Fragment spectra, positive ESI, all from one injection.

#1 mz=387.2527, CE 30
> 70 %: [195.1377 [C12H19O2+ (C12H16O2 lost)]]
30–70 %: [105.0701 [C8H9+]]
10–30 %: [57.0707 [C4H9+] 109.1014 [C8H13+] 139.0752 [C8H11O2+] 151.1479 [C11H19+] 196.1411]
≤ 10 %: [69.0706 89.0603 95.0859 [C7H11+] 123.1169 125.0961 [C8H13O+] 149.1323 [C11H17+] 167.1428 [C11H19O+] 175.0153 233.1529 331.1298 385.2363]
Result: Best ion formula, uncertain: C24H35O4+. The call may need more than this one scan. Eluted at 12.4 min.
Structure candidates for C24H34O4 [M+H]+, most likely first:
  3,12-Dioxochol-4-en-24-oic Acid, CC(CCC(=O)O)C1CCC2C3CCC4=CC(=O)CCC4(C)C3CC(=O)C12C 0.22
  none of these 0.78

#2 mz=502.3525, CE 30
> 70 %: [57.0707 [C4H9+] 102.0917 [C5H12NO+] 123.1168]
30–70 %: [60.0815 [C3H10N+] 69.0706 [C5H9+] 83.0861 [C6H11+] 95.0858 [C7H11+] 109.1014 [C8H13+] 119.0491 [C8H7O+] 202.1070 [C9H16NO4+] 299.1636 [C19H23O3+] 340.3209 [C21H42NO2+ (C9H6O3 lost)] 355.2265 [C23H31O3+ (C7H17NO2 lost)] 383.2202]
10–30 %: [59.0611 71.0861 [C5H11+] 81.0703 [C6H9+] 89.0602]
Result: Best ion formula, uncertain: C30H48NO5+. Eluted at 12.5 min.

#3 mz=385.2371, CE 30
> 70 %: [57.0707 [C4H9+] 195.1377 [C12H19O2+ (C12H14O2 lost)]]
30–70 %: [105.0701 [C8H9+] 233.1531 [C15H21O2+ (C9H12O2 lost)] 322.3096 327.1584 385.2367 [C24H33O4+ (precursor)]]
10–30 %: [69.0706 [C5H9+] 83.0860 [C6H11+] 95.0858 [C7H11+] 109.1013 [C8H13+] 119.0491 [C8H7O+] 123.1168 151.1478 [C11H19+] 177.0905 [C11H13O2+] 323.3127 331.1302 383.2209]
Result: Best ion formula, uncertain: C24H33O4+. Eluted at 12.5 min.
Structure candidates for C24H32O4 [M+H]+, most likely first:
  CCCCCCCCCCCCC1=C(OC(C)=O)C(=O)c2ccccc2C1=O 0.26
  none of these 0.74

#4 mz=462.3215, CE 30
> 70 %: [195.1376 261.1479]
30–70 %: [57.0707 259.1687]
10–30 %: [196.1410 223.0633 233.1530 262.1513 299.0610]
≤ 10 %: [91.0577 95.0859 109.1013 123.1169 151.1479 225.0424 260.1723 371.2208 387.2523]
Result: Best ion formula, uncertain: C27H44NO5+. Eluted at 12.4 min.

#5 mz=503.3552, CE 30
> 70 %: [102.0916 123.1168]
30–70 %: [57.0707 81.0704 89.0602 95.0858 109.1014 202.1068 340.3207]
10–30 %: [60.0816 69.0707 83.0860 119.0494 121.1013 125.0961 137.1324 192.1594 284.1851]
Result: Low-mass fragments fit 137.1324 C10H17+, 125.0961 C8H13O+, 121.1013 C9H13+, 109.1014 C8H13+, 102.0916 C5H12NO+, 95.0858 C7H11+, 89.0602 C4H9O2+, 83.0860 C6H11+, 81.0704 C6H9+. Often a marker: 89.0602 (polyethylene glycol unit); isomers are possible. No confident formula. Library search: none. Eluted at 12.4 min.

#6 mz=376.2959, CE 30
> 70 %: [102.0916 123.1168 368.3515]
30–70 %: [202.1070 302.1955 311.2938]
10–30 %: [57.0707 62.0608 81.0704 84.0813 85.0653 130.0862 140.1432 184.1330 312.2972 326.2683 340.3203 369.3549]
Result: Low-mass fragments fit 140.1432 C9H18N+, 130.0862 C6H12NO2+, 102.0916 C5H12NO+, 85.0653 C5H9O+, 84.0813 C5H10N+, 81.0704 C6H9+. No confident formula. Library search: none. The spectrum may be mixed. Eluted at 12.4 min.

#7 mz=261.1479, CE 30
> 70 %: [261.1479 [C16H21O3+ (precursor)]]
10–30 %: [233.1531 [C15H21O2+ (CO lost)]]
≤ 10 %: [57.0706 [C4H9+] 69.0705 [C5H9+ (C11H12O3 lost)] 81.0703 [C6H9+ (C10H12O3 lost)] 83.0860 [C6H11+ (C10H10O3 lost)] 95.0859 [C7H11+ (C9H10O3 lost)] 107.0857 [C8H11+ (C8H10O3 lost)] 109.1015 [C8H13+ (C8H8O3 lost)] 121.1012 [C9H13+ (C7H8O3 lost)] 123.1167 135.1166 [C10H15+ (C6H6O3 lost)] 149.0231 [C8H5O3+ (C8H16 lost)] 164.9297 205.1220 [C13H17O2+ (C3H4O lost)] 234.1567 247.1319 259.1685]
Result: Best ion formula, uncertain: C16H21O3+. Eluted at 12.4 min.

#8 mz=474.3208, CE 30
> 70 %: [197.1535 [C12H21O2+]]
30–70 %: [141.0908 [C8H13O2+] 196.1456 261.1479]
10–30 %: [57.0707 [C4H9+] 198.1567 262.1554]
≤ 10 %: [109.1014 123.0803 [C8H11O+] 123.1168 142.0941 151.1479 [C11H19+] 179.1426 [C12H19O+] 195.1377 [C12H19O2+] 202.1071 [C9H16NO4+] 263.1591 368.3515 383.2207]
Result: Best ion formula, uncertain: C28H44NO5+. Eluted at 12.4 min.

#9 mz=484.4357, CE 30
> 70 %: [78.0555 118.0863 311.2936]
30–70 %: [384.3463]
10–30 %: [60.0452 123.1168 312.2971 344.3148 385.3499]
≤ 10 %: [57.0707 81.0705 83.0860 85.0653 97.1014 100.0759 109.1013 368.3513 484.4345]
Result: The ion is C29H58NO4+. Eluted at 12.4 min.

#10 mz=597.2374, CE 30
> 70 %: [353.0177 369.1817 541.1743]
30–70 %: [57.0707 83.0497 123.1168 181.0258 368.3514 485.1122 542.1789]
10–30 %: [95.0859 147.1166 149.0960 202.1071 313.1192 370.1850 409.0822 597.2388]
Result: Low-mass fragments fit 149.0960 C10H13O+, 147.1166 C11H15+, 95.0859 C7H11+, 83.0497 C5H7O+. No confident formula. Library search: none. Eluted at 12.4 min.

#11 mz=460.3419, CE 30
> 70 %: [195.1377 [C12H19O2+]]
10–30 %: [57.0707 [C4H9+] 196.1410 261.1479]
≤ 10 %: [95.0858 109.1013 [C8H13+] 139.0750 149.1323 151.1480 156.1381 167.1428 169.0857 [C9H13O3+] 174.1487 [C9H20NO2+] 233.1533 259.1686 325.3096 331.1899 387.2523 [C24H35O4+ (C4H11N lost)]]
Result: Likely formula C28H42O4 ([M+NH4]+, ion C28H46NO4+). Eluted at 12.4 min.

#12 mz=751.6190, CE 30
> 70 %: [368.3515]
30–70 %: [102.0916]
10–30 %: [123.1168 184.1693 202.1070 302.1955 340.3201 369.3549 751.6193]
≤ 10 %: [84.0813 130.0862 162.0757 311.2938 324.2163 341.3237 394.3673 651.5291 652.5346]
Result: Low-mass fragments fit 130.0862 C6H12NO2+, 102.0916 C5H12NO+, 84.0813 C5H10N+. No confident formula. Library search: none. Eluted at 12.4 min.

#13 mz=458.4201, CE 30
> 70 %: [195.1376 [C12H19O2+]]
10–30 %: [174.1486 [C9H20NO2+]]
≤ 10 %: [57.0707 [C4H9+] 109.1013 139.0751 149.1324 151.1479 156.1381 167.1427 169.0856 197.1533 325.3095 [C21H41O2+ (C6H15NO2 lost)] 331.1894 387.2521 458.4197 [C27H56NO4+ (precursor)]]
Result: Best ion formula, uncertain: C27H56NO4+. Eluted at 12.5 min.
Structure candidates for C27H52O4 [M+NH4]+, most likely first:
  bis(4-methylpentyl) 4-propan-2-yldodecanedioate, CC(C)CCCOC(=O)CCCCCCCC(CCC(=O)OCCCC(C)C)C(C)C 0.07
  dihexyl 4-propan-2-yldodecanedioate, CCCCCCOC(=O)CCCCCCCC(CCC(=O)OCCCCCC)C(C)C 0.06
  dihexyl 3-propan-2-yldodecanedioate, CCCCCCOC(=O)CCCCCCCCC(CC(=O)OCCCCCC)C(C)C 0.04
  CCCCCCCCCCCCCCCC(=O)OC(CCCCCCC)CCC(=O)O (in silico) 0.03
  none of these 0.80

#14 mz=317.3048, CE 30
> 70 %: [57.0343 [C3H5O+] 57.0707 [C4H9+] 75.0447 [C3H7O2+]]
30–70 %: [71.0862 [C5H11+] 85.1017 [C6H13+] 93.0550 [C3H9O3+]]
≤ 10 %: [58.0741 69.0706 [C5H9+] 81.0704 83.0860 [C6H11+] 89.0602 95.0859 97.1015 [C7H13+] 109.1014 [C8H13+] 119.0855 121.1013 [C9H13+ (C10H28O3 lost)] 139.1115 [C9H15O+ (C10H26O2 lost)] 203.1273]
Result: Probably MG O-16:0, C19H40O3, as [M+H]+. Eluted at 12.5 min.

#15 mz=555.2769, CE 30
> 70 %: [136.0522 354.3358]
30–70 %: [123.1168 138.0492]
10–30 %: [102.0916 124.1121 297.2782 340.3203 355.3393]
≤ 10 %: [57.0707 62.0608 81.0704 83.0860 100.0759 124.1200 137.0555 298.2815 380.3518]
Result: Low-mass fragments fit 124.1121 C8H14N+, 102.0916 C5H12NO+, 100.0759 C5H10NO+, 81.0704 C6H9+. Tentative formulas, best first: C26H44N4O5PS+ 0.24. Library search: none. Eluted at 12.4 min.

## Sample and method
Source: Cricetulus griseus
Mass spectrometer: Thermo Q Exactive Orbitrap
Sample: material: Golgi membrane from CHO cells; extract: acidified chloroform/methanol (1:2); chromatography: Reversed phase; ACQUITY BEH C8 column (2.1 × 100 mm, 1.7 µm); Golgi membrane sample
Data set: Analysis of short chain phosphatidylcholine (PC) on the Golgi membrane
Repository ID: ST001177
